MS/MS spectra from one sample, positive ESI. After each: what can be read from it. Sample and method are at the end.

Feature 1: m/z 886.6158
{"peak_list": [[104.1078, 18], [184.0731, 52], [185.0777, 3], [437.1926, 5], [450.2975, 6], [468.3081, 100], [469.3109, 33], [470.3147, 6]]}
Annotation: Best ion formula, uncertain: C48H89NO11P+. Confidence 0.61. RT = 5.3 min.
Peak assignments: 104.1078 C5H14NO+; 437.1926 C19H34O9P+; 450.2975 C22H45NO6P+; 468.3081 C22H47NO7P+

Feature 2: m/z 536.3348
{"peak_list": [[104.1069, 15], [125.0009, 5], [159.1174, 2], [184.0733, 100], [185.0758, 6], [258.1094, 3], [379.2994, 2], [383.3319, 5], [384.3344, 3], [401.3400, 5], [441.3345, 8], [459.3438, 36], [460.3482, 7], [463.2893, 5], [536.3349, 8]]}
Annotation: Probably PC 18:1, C26H50NO8P, as [M+H]+. Confidence 0.83. RT = 5.2 min.
Peak assignments: 104.1069 C5H14NO+; 536.3349 precursor

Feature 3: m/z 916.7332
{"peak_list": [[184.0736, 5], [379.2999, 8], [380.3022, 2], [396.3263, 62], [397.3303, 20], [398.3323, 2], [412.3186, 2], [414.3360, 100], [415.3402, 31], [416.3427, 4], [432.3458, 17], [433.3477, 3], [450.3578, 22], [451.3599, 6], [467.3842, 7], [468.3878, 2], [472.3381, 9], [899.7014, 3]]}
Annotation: Ion C54H98N3O8+, likely [2M+NH4]+ of C27H47NO4; structure open. This ion alone may not settle the call. Confidence 0.88. RT = 5.2 min.
Peak assignments: 379.2999 C27H39O+; 396.3263 C27H42NO+; 414.3360 C27H44NO2+; 450.3578 C27H48NO4+; 467.3842 C27H51N2O4+; 472.3381 C24H46N3O6+

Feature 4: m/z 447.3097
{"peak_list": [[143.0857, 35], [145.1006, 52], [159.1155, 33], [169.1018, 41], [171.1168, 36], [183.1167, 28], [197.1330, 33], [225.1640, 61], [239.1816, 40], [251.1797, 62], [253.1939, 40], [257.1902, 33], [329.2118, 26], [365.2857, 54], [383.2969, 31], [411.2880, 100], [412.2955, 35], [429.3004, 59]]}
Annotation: The ion is C27H43O5+. RT = 4.8 min

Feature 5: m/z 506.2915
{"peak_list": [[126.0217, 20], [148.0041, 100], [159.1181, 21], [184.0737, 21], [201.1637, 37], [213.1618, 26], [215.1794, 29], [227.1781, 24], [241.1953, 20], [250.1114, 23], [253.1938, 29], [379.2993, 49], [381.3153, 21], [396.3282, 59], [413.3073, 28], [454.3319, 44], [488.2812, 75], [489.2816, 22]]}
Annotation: Tentatively Taurolithocholic acid, CC(CCC(=O)NCCS(=O)(=O)O)C1CCC2C3CCC4CC(O)CCC4(C)C3CCC12C or a related isomer (C26H45NO5S, [M+Na]+). Confidence 0.58. RT = 5.1 min.
Possible structures for C26H45NO5S [M+Na]+ (probability): 28% Taurolithocholic acid, CC(CCC(=O)NCCS(=O)(=O)O)C1CCC2C3CCC4CC(O)CCC4(C)C3CCC12C; 9% CC(CCC(=O)NCCS(=O)(=O)O)C1CCC2C3C(O)CC4CCCCC4(C)C3CCC12C; 63% other
Peak assignments: 126.0217 C2H8NO3S+; 148.0041 C2H7NNaO3S+; 201.1637 C15H21+; 215.1794 C16H23+; 241.1953 C18H25+; 250.1114 C10H20NO4S+; 413.3073 C24H45O3S+ (C2NNaO2 lost); 488.2812 C26H43NNaO4S+ (H2O lost)

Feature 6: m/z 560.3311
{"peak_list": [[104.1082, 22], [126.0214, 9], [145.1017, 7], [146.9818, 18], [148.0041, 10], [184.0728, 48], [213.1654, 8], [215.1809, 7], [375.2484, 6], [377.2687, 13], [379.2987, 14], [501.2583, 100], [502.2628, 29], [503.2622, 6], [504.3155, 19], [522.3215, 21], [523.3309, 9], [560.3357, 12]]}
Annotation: Probably LPC 18:1;O, C26H52NO8P, as [M+Na]+. Confidence 0.75. RT = 5.1 min.
Peak assignments: 145.1017 C11H13+; 146.9818 C2H5NaO4P+; 377.2687 C23H37O4+; 501.2583 C23H43NaO8P+ (C3H9N lost); 522.3215 C25H49NO8P+ (CH3Na lost); 560.3357 precursor

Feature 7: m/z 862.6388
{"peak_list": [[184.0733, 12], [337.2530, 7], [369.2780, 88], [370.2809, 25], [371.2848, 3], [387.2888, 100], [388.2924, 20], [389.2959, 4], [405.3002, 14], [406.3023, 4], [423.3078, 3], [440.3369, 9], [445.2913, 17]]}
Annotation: Best ion formula, uncertain: C50H88NO10+. This ion alone may not settle the call. Confidence 0.89. RT = 5.6 min.
Peak assignments: 337.2530 C24H33O+; 369.2780 C25H37O2+; 387.2888 C25H39O3+; 405.3002 C25H41O4+; 440.3369 C25H46NO5+

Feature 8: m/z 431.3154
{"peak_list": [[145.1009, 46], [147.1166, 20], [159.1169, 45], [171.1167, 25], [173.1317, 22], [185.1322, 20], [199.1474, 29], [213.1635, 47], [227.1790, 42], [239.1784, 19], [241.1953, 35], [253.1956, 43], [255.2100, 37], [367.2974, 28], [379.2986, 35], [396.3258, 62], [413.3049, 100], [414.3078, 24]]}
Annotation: Likely CC(CCCC(CO)C(=O)O)C1CCC2C3C(O)CC4CC(O)CCC4(C)C3CC(O)C12C or a close isomer (C27H46O6, [M+H-2H2O]+). Confidence 0.85. RT = 5.2 min.
Possible structures for C27H46O6 [M+H-2H2O]+ (probability): 30% CC(CCCC(CO)C(=O)O)C1CCC2C3C(O)CC4CC(O)CCC4(C)C3CC(O)C12C; 7% CC(CCC(O)C(C)C(=O)O)C1CCC2C3C(O)CC4CC(O)CCC4(C)C3CC(O)C12C; 4% CC(CC(O)CC(C)C1CCC2C3C(O)CC4CC(O)CCC4(C)C3CC(O)C12C)C(=O)O; 59% other
Peak assignments: 145.1009 C11H13+; 147.1166 C11H15+; 159.1169 C12H15+; 171.1167 C13H15+; 173.1317 C13H17+; 185.1322 C14H17+; 199.1474 C15H19+; 213.1635 C16H21+; 227.1790 C17H23+; 241.1953 C18H25+; 253.1956 C19H25+; 255.2100 C19H27+; 413.3049 C27H41O3+ (H2O lost)

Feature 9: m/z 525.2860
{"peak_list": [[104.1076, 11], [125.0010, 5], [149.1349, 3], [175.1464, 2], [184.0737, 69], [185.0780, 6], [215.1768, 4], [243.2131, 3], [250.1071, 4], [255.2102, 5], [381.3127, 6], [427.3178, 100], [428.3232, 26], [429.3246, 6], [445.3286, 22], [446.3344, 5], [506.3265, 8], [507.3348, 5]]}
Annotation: Neutral losses: SO3 to 445.3286. Fragments with one fitting formula: 104.1076 C5H14NO+. RT = 5.0 min

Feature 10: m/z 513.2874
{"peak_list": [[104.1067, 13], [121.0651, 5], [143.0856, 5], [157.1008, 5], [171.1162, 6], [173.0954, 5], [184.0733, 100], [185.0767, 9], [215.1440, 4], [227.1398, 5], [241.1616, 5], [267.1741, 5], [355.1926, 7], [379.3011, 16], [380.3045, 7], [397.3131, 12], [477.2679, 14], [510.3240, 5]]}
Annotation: Neutral losses: 2 H2O to 477.2679. Fragments with one fitting formula: 121.0651 C8H9O+, 104.1067 C5H14NO+. RT = 5.1 min

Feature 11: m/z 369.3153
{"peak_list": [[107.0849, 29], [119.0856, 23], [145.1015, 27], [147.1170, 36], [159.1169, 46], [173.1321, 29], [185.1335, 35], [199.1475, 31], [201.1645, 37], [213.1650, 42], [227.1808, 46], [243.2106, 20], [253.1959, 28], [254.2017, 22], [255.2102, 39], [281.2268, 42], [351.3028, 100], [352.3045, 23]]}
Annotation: Ion C26H41O+, likely [M+H-2H2O]+ of C26H44O3; structure open. Likely class: Steroids and steroid derivatives. Confidence 0.90. RT = 5.0 min.
Possible structures for C26H44O3 [M+H-2H2O]+ (probability): 20% C=C(C)CCC(C)C1CCC2C3C(O)CC4CC(O)CCC4(C)C3CC(O)C12C; 11% C=CCCCC(C)C1CCC2C3C(O)CC4CC(O)CCC4(C)C3CC(O)C12C (in silico); 69% other
Peak assignments: 107.0849 C8H11+; 119.0856 C9H11+; 145.1015 C11H13+; 147.1170 C11H15+; 159.1169 C12H15+; 173.1321 C13H17+; 185.1335 C14H17+; 199.1475 C15H19+; 201.1645 C15H21+; 243.2106 C18H27+; 253.1959 C19H25+; 255.2102 C19H27+; 281.2268 C21H29+ (C5H12O lost)

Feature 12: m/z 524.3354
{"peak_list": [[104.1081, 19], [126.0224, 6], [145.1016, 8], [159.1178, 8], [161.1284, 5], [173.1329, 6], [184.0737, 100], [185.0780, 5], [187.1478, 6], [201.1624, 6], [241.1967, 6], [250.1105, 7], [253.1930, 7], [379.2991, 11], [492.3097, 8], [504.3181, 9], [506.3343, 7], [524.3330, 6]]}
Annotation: Best ion formula, uncertain: C25H51NO8P+. Confidence 0.72. RT = 5.1 min.
Peak assignments: 104.1081 C5H14NO+; 145.1016 C11H13+; 159.1178 C12H15+; 173.1329 C13H17+; 187.1478 C14H19+; 253.1930 C12H30O3P+; 492.3097 C24H47NO7P+ (CH4O lost); 524.3330 precursor

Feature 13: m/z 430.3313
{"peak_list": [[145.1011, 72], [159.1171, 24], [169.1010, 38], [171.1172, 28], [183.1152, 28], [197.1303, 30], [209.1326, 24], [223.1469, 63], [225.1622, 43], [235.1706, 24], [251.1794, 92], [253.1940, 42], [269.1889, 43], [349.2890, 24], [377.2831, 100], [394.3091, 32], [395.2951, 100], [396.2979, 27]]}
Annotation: Best ion formula, uncertain: C27H44NO3+. This ion alone may not settle the call. RT = 4.9 min

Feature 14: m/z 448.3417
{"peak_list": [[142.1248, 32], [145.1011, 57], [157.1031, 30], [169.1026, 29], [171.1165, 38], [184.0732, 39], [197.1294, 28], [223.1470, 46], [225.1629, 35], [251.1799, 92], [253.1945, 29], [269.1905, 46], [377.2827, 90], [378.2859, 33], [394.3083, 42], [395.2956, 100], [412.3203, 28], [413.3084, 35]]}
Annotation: Neutral losses: 2 H2O to 412.3203. Fragments with one fitting formula: 171.1165 C13H15+, 145.1011 C11H13+. RT = 4.9 min

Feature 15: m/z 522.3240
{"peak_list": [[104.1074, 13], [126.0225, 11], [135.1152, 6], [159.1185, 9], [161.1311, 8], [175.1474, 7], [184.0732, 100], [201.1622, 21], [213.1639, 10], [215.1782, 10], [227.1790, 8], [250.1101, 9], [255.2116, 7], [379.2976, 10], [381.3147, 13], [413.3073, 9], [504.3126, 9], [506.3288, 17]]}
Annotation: Fragments with one fitting formula: 104.1074 C5H14NO+. RT = 5.1 min

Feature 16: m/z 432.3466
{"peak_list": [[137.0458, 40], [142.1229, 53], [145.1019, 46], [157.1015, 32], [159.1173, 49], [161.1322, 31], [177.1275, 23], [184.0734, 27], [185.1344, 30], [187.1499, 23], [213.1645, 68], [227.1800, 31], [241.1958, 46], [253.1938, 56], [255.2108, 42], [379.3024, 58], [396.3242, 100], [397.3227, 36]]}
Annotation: Best ion formula, uncertain: C27H46NO3+. RT = 5.2 min

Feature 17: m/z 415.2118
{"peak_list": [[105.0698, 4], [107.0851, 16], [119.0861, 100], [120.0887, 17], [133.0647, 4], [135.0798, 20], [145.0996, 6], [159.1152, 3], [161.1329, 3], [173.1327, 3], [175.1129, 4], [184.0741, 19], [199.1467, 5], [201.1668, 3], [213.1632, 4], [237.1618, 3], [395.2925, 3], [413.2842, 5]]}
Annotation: Best ion formula, uncertain: C24H31O6+. Confidence 0.62. RT = 5.4 min.
Possible structures (probability): 30% COCC(Cc1ccc(OC)c(OC)c1)C(COC)Cc1cc(OC)c2c(c1)OCO2 as [M+H-H2O]+; 9% Dimethyldibenzylidene sorbitol, Cc1ccc(C2OC3COC(c4ccc(C)c(C)c4)OC3C(C(O)CO)O2)cc1C as [M+H]+; 61% other
Peak assignments: 107.0851 C8H11+; 119.0861 C9H11+; 135.0798 C9H11O+; 213.1632 C16H21+

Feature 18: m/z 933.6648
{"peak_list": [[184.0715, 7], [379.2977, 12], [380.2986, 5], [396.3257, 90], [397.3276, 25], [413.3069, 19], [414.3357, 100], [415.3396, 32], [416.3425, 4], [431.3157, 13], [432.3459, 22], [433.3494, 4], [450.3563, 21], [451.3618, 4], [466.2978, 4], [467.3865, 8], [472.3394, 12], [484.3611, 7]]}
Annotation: Best ion formula, uncertain: C54H93O12+. This scan alone may not settle the call. Confidence 0.87. RT = 5.2 min.
Possible structures for C27H46O6 [2M+H]+ (probability): 28% CC(CCC(O)C(C)C(=O)O)C1CCC2C3C(O)CC4CC(O)CCC4(C)C3CC(O)C12C; 6% CC(CCCC(C)(O)C(=O)O)C1CCC2C3C(O)CC4CC(O)CCC4(C)C3CC(O)C12C; 5% CC(CCCC(CO)C(=O)O)C1CCC2C3C(O)CC4CC(O)CCC4(C)C3CC(O)C12C; 3% CC(CCCC(C)C1C(O)CC2C3C(O)CC4CC(O)CCC4(C)C3CC(O)C21C)C(=O)O; 58% other
Peak assignments: 413.3069 C27H41O3+; 431.3157 C27H43O4+

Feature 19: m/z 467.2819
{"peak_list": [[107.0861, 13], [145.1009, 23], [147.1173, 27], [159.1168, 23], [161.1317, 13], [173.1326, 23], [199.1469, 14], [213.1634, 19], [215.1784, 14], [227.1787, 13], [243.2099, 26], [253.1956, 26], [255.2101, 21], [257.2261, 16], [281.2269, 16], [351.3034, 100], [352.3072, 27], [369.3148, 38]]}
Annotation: Ion C26H43O5S+, likely [M+H-2H2O]+ of C26H46O7S; structure open. Likely class: Steroids and steroid derivatives. Confidence 0.82. RT = 5.0 min.
Peak assignments: 107.0861 C8H11+; 145.1009 C11H13+; 147.1173 C11H15+; 159.1168 C12H15+; 161.1317 C12H17+; 173.1326 C13H17+; 213.1634 C16H21+; 227.1787 C17H23+; 253.1956 C19H25+; 255.2101 C19H27+; 257.2261 C19H29+; 281.2269 C21H29+; 369.3148 C26H41O+ (H2O4S lost)

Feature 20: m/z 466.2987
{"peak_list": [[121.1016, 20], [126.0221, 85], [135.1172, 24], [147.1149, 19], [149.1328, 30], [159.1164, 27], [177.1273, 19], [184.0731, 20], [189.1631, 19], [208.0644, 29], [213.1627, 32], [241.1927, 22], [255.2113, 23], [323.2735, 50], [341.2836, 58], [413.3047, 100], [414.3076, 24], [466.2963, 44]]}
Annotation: The ion is C26H44NO4S+. Likely class: Steroids and steroid derivatives. Confidence 1.00. RT = 5.1 min.
Peak assignments: 121.1016 C9H13+; 126.0221 C2H8NO3S+; 135.1172 C10H15+; 149.1328 C11H17+; 159.1164 C12H15+; 177.1273 C12H17O+; 189.1631 C14H21+; 208.0644 C7H14NO4S+; 255.2113 C19H27+; 323.2735 C24H35+; 341.2836 C24H37O+; 466.2963 precursor

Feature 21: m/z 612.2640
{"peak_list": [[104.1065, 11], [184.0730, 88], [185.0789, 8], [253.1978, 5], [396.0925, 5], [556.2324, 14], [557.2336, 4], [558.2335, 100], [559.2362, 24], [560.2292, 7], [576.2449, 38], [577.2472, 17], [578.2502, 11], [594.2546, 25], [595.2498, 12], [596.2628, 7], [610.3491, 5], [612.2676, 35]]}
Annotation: Neutral losses: H2O to 594.2546, 2 H2O to 576.2449, 3 H2O to 558.2335. Fragments with one fitting formula: 104.1065 C5H14NO+. RT = 4.8 min

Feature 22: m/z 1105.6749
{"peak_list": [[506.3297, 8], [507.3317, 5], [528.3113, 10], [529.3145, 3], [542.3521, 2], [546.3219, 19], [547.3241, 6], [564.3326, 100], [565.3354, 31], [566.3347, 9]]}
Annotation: Best ion formula, uncertain: C58H102N2NaO12S2+. Some main peaks are unassigned, so the spectrum may be mixed. RT = 5.3 min

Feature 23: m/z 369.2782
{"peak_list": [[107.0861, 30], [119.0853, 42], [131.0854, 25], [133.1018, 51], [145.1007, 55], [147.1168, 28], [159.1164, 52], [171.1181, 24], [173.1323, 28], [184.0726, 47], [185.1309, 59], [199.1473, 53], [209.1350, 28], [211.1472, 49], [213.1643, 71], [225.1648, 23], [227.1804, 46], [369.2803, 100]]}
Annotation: Fragments with one fitting formula: 173.1323 C13H17+, 159.1164 C12H15+, 147.1168 C11H15+, 145.1007 C11H13+, 133.1018 C10H13+, 131.0854 C10H11+, 119.0853 C9H11+, 107.0861 C8H11+. RT = 5.5 min

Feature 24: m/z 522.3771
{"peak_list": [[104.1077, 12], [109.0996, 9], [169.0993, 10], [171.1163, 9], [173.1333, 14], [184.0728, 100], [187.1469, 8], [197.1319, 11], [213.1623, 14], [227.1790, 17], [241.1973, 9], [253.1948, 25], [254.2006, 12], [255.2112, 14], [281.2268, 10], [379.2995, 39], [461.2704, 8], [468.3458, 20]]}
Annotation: Neutral losses: 3 H2O to 468.3458. Fragments with one fitting formula: 173.1333 C13H17+, 171.1163 C13H15+, 104.1077 C5H14NO+. RT = 5.5 min

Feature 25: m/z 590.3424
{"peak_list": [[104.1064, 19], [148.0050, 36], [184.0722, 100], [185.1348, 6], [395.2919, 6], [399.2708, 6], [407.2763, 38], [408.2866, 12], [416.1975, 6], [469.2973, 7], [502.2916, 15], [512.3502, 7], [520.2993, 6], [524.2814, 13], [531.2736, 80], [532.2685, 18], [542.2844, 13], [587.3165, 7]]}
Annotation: Best ion formula, uncertain: C27H54NNaO9P+. RT = 5.1 min

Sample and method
Species named by the depositors: Chordata
Mass spectrometer: maXis
Extract: methanol (100%)
Material: feces (bile acid extract)
Animal group: reptile
Method: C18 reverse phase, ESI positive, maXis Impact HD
Health: no disease reported
Project: TEST Bile Acids
Keywords: Bile Acids
MassIVE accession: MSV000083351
